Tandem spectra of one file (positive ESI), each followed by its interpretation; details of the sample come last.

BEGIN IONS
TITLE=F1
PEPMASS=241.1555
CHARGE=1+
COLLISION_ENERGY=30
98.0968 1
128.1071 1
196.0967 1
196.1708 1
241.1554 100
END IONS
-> Precursor loses C2H7N to 196.0967. Best ion formula, uncertain: C12H21N2O3+. Retention time: 464 s.

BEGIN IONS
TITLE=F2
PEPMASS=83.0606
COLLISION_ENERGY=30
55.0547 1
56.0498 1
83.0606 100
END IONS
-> Precursor loses HCN to 56.0498. Likely formula C4H6N2 ([M+H]+, ion C4H7N2+). Retention time: 465 s.
Possible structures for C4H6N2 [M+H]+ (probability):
Fomepizole, Cc1cn[nH]c1, p=0.35
4-methylimidazole, Cc1cnc[nH]1, p=0.05
N-methylpyrazole, Cn1cccn1, p=0.04
5-methyl-1H-pyrazole, Cc1ccn[nH]1, p=0.03
1-Methylimidazole, Cn1ccnc1, p=0.03
other, p=0.50

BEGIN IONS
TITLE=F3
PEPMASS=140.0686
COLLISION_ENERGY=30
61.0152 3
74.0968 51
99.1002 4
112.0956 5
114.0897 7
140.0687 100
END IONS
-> Best ion formula, uncertain: C5H11NNaO2+. May be an in-source fragment. Retention time: 464 s.

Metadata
Mass spectrometer: Thermo Q Exactive Plus Orbitrap
Method: HILIC, positive mode
Run type: pooled QC
This injection: material: Jejunum
Study: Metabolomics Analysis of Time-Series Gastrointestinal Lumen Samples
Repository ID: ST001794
